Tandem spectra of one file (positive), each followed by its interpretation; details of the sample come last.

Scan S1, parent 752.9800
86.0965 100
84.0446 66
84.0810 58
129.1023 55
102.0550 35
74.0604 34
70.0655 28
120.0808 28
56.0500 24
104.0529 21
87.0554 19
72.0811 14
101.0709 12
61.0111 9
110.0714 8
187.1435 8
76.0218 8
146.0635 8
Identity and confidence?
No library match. Formula: undetermined. Low-mass fragments fit 129.1023 C6H13N2O+, 120.0808 C8H10N+, 102.0550 C4H8NO2+, 86.0965 C5H12N+, 84.0810 C5H10N+, 84.0446 C4H6NO+, 74.0604 C3H8NO+, 70.0655 C4H8N+. Eluted at 262 s.

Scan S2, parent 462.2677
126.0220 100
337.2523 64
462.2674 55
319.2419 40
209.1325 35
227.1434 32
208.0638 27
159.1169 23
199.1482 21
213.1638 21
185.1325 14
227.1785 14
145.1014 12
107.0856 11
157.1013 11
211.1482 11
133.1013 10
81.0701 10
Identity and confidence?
Ion formula probably C26H40NO4S+. (p = 0.64). Eluted at 267 s.

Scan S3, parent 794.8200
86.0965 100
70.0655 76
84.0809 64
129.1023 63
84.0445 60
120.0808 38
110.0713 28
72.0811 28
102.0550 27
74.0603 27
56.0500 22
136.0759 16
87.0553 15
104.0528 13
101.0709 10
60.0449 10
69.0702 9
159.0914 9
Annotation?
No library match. Formula: undetermined. Low-mass fragments fit 129.1023 C6H13N2O+, 120.0808 C8H10N+, 110.0713 C5H8N3+, 86.0965 C5H12N+, 84.0809 C5H10N+, 84.0445 C4H6NO+, 72.0811 C4H10N+, 70.0655 C4H8N+. Eluted at 268 s.

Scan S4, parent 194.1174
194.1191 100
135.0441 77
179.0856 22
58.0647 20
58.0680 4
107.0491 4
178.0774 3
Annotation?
[M]+ of C11H16NO2; best candidate, uncertain: (4-carboxyphenyl)methyl-trimethylazanium, C[N+](C)(C)Cc1ccc(C(=O)O)cc1. (p = 0.56). Eluted at 253 s.
Ranked candidates for C11H16NO2 [M]+: (4-carboxyphenyl)methyl-trimethylazanium, C[N+](C)(C)Cc1ccc(C(=O)O)cc1 0.56; (3-carboxyphenyl)methyl-trimethylazanium, C[N+](C)(C)Cc1cccc(C(=O)O)c1 0.06; not listed 0.38

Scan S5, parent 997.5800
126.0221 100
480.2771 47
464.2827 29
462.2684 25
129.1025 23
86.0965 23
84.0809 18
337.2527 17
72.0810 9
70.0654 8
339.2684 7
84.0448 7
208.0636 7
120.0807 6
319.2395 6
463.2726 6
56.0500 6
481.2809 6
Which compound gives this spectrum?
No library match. Formula: undetermined. Low-mass fragments fit 129.1025 C6H13N2O+, 120.0807 C8H10N+, 86.0965 C5H12N+, 84.0809 C5H10N+, 84.0448 C4H6NO+, 72.0810 C4H10N+, 70.0654 C4H8N+, 56.0500 C3H6N+. Eluted at 259 s.

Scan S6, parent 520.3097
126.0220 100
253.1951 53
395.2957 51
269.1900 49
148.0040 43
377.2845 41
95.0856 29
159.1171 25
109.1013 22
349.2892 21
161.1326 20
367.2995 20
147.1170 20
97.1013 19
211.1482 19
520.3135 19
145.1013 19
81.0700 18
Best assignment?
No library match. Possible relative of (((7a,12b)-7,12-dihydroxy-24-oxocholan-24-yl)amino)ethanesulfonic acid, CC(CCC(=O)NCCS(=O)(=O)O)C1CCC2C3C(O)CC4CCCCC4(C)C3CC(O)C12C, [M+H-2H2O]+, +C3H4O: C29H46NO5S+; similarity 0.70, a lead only. Candidate ion formulas, none certain: C29H46NO5S+, score 0.69. Low-mass fragments fit 161.1326 C12H17+, 159.1171 C12H15+, 147.1170 C11H15+, 145.1013 C11H13+, 109.1013 C8H13+, 97.1013 C7H13+, 95.0856 C7H11+, 81.0700 C6H9+. Eluted at 268 s.

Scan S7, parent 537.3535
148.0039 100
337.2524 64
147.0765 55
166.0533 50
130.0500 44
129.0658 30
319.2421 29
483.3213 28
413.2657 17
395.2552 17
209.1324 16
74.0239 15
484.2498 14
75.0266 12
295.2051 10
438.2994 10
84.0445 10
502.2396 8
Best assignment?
Likely Gln-CA, CC(CCC(=O)NC(CCC(N)=O)C(=O)O)C1CCC2C3C(O)CC4CC(O)CCC4(C)C3CC(O)C12C or a close isomer (C29H48N2O7, [M+H]+). (p = 0.84). Eluted at 257 s.
Ranked candidates for C29H48N2O7 [M+H]+: Gln-CA, CC(CCC(=O)NC(CCC(N)=O)C(=O)O)C1CCC2C3C(O)CC4CC(O)CCC4(C)C3CC(O)C12C 0.21; not listed 0.79

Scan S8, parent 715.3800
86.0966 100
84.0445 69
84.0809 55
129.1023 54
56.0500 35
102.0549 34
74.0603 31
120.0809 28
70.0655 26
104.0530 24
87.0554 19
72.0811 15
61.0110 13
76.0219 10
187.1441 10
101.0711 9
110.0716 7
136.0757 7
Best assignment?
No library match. Formula: undetermined. Low-mass fragments fit 129.1023 C6H13N2O+, 120.0809 C8H10N+, 102.0549 C4H8NO2+, 86.0966 C5H12N+, 84.0809 C5H10N+, 84.0445 C4H6NO+, 74.0603 C3H8NO+, 56.0500 C3H6N+. Eluted at 264 s.

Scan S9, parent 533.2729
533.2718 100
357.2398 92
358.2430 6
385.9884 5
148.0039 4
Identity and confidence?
C27H42NaO9+; most likely C27H42O9 as [M+Na]+. No structure assigned. A better scan would help confirm this. (p = 0.79). Eluted at 260 s.
Ranked candidates for C27H42O9 [M+Na]+: 17alpha-hydroxypregnanolone glucuronide, CC(=O)C1(O)CCC2C3CCC4CC(OC5OC(C(=O)O)C(O)C(O)C5O)CCC4(C)C3CCC21C 0.06; CC12CCC(O)CC1CCC1C2CCC2(C)C(C(=O)COC3OC(C(=O)O)C(O)C(O)C3O)CCC12 0.04; not listed 0.90

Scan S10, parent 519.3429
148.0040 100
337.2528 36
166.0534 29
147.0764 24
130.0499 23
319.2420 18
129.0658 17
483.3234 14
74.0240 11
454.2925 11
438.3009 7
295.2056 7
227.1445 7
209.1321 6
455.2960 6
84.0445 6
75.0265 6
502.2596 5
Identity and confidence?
[M+H-H2O]+ of C29H48N2O7; a weak lead is Gln-CA, CC(CCC(=O)NC(CCC(N)=O)C(=O)O)C1CCC2C3C(O)CC4CC(O)CCC4(C)C3CC(O)C12C or something close to it. (p = 0.63). Eluted at 258 s.

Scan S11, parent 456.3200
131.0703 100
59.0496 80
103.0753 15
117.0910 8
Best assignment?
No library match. Formula: undetermined. Low-mass fragments fit 131.0703 C6H11O3+, 117.0910 C6H13O2+, 103.0753 C5H11O2+, 59.0496 C3H7O+. Eluted at 253 s.

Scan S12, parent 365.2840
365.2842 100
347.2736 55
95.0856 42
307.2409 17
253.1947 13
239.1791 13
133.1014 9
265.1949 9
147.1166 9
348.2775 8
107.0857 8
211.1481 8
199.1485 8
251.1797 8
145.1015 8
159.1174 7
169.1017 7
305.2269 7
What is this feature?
Ion formula probably C26H37O+. A better scan would help confirm this. (p = 0.86). Eluted at 269 s.

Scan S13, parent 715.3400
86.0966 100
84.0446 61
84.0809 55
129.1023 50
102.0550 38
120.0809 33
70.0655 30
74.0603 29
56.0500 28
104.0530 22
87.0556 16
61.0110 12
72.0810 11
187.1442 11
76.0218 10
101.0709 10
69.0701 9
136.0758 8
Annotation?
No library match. Formula: undetermined. Low-mass fragments fit 129.1023 C6H13N2O+, 120.0809 C8H10N+, 102.0550 C4H8NO2+, 86.0966 C5H12N+, 84.0809 C5H10N+, 84.0446 C4H6NO+, 74.0603 C3H8NO+, 70.0655 C4H8N+. Eluted at 263 s.

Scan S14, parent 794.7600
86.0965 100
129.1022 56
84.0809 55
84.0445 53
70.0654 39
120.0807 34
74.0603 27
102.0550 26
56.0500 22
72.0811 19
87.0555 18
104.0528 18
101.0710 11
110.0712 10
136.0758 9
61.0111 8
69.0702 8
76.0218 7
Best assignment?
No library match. Formula: undetermined. Low-mass fragments fit 129.1022 C6H13N2O+, 120.0807 C8H10N+, 102.0550 C4H8NO2+, 86.0965 C5H12N+, 84.0809 C5H10N+, 84.0445 C4H6NO+, 74.0603 C3H8NO+, 70.0654 C4H8N+. Eluted at 267 s.

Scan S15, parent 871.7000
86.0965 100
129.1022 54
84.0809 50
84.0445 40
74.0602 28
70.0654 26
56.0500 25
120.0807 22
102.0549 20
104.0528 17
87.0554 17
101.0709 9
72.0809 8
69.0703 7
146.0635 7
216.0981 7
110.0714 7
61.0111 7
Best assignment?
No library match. Formula: undetermined. Low-mass fragments fit 129.1022 C6H13N2O+, 120.0807 C8H10N+, 86.0965 C5H12N+, 84.0809 C5H10N+, 84.0445 C4H6NO+, 74.0602 C3H8NO+, 70.0654 C4H8N+, 56.0500 C3H6N+. Eluted at 254 s.

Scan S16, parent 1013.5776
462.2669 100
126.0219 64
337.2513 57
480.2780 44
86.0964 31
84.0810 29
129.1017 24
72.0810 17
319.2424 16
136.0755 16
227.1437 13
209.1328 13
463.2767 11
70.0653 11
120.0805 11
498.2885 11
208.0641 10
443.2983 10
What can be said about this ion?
Ion formula probably C52H89N2O13S2+. This ion alone may not settle the call. (p = 0.87). Eluted at 261 s.

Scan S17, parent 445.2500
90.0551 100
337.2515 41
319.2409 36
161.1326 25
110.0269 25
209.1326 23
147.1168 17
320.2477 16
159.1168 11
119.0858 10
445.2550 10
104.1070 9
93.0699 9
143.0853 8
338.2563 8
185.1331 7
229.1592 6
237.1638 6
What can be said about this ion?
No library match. Formula: undetermined. Low-mass fragments fit 161.1326 C12H17+, 159.1168 C12H15+, 147.1168 C11H15+, 143.0853 C11H11+, 119.0858 C9H11+, 104.1070 C5H14NO+, 93.0699 C7H9+, 90.0551 C3H8NO2+. Eluted at 253 s.

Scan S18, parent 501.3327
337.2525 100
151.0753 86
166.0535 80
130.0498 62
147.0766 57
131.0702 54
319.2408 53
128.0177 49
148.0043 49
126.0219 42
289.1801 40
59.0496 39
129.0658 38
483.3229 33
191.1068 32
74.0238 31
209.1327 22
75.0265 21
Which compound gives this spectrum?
Likely Gln-CA, CC(CCC(=O)NC(CCC(N)=O)C(=O)O)C1CCC2C3C(O)CC4CC(O)CCC4(C)C3CC(O)C12C or a close isomer (C29H48N2O7, [M+H-2H2O]+). A better scan would help confirm this. (p = 0.76). Eluted at 258 s.
Ranked candidates for C29H48N2O7 [M+H-2H2O]+: Gln-CA, CC(CCC(=O)NC(CCC(N)=O)C(=O)O)C1CCC2C3C(O)CC4CC(O)CCC4(C)C3CC(O)C12C 0.42; not listed 0.58

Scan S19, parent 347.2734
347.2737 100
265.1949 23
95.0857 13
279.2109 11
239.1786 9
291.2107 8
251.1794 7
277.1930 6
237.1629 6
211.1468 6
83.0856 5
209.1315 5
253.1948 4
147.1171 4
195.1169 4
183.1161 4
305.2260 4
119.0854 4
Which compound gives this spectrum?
Ion formula probably C26H35+. A better scan would help confirm this. (p = 0.72). Eluted at 269 s.

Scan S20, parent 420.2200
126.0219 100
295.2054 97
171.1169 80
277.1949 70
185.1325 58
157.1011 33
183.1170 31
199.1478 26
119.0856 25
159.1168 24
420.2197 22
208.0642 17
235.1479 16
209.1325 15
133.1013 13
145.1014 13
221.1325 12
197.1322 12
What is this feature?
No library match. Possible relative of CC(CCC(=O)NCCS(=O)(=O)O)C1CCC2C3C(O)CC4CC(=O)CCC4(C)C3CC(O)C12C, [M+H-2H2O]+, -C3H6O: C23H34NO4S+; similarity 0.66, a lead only. Candidate ion formulas, none certain: C23H34NO4S+, score 0.88. Top candidate: [M+H]+ of C23H33NO4S. Low-mass fragments fit 171.1169 C13H15+, 159.1168 C12H15+, 157.1011 C12H13+, 145.1014 C11H13+, 133.1013 C10H13+, 119.0856 C9H11+. Eluted at 251 s.

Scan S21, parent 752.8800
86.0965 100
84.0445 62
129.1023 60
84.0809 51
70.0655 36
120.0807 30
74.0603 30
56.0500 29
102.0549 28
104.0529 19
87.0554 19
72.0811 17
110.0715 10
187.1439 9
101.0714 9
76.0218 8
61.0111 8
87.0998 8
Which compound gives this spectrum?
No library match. Formula: undetermined. Low-mass fragments fit 129.1023 C6H13N2O+, 120.0807 C8H10N+, 86.0965 C5H12N+, 84.0809 C5H10N+, 84.0445 C4H6NO+, 74.0603 C3H8NO+, 70.0655 C4H8N+, 56.0500 C3H6N+. Eluted at 267 s.

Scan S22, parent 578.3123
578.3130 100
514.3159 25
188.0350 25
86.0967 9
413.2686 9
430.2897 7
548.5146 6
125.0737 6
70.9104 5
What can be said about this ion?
Ion formula probably C29H49NNaO7S+. (p = 0.66). Eluted at 259 s.
Ranked candidates for C29H49NO7S [M+Na]+: CC(CCC(=O)N1CCCC1CS(=O)(=O)O)C1CCC2C3C(O)CC4CC(O)CCC4(C)C3CC(O)C12C 0.11; CC(CCC(=O)N1CCCC(S(=O)(=O)O)C1)C1CCC2C3C(O)CC4CC(O)CCC4(C)C3CC(O)C12C 0.04; not listed 0.85

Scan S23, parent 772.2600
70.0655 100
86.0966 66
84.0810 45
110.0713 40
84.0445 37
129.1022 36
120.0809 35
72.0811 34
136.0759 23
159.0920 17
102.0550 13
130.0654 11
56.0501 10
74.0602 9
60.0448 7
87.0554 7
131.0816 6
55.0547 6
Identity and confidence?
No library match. Formula: undetermined. Low-mass fragments fit 129.1022 C6H13N2O+, 120.0809 C8H10N+, 110.0713 C5H8N3+, 86.0966 C5H12N+, 84.0810 C5H10N+, 84.0445 C4H6NO+, 72.0811 C4H10N+, 70.0655 C4H8N+. Eluted at 271 s.

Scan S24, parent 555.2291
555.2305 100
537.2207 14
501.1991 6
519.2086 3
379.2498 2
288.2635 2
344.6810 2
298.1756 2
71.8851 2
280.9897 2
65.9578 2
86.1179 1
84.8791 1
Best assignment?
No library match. Candidate ion formulas, none certain: C24H35N4O11+, score 0.45. Losses from the precursor: 2 H2O to 519.2086, 3 H2O to 501.1991. Eluted at 272 s.

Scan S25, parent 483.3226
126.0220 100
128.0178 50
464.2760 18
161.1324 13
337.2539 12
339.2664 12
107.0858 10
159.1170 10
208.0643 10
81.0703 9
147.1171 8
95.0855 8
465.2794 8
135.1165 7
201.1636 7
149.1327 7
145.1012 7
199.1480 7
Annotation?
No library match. Formula: undetermined. Low-mass fragments fit 161.1324 C12H17+, 159.1170 C12H15+, 149.1327 C11H17+, 147.1171 C11H15+, 135.1165 C10H15+, 107.0858 C8H11+, 95.0855 C7H11+, 81.0703 C6H9+. Eluted at 258 s.

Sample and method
Organism or sample type: Mus musculus
Acquired on: Q Exactive
Run details: material: gallbladder; method: reverse phase C18, positive ESI, Q Exactive; extract: methanol-water (1:1)
Study: ABX 3D Mouse Plates 1-16
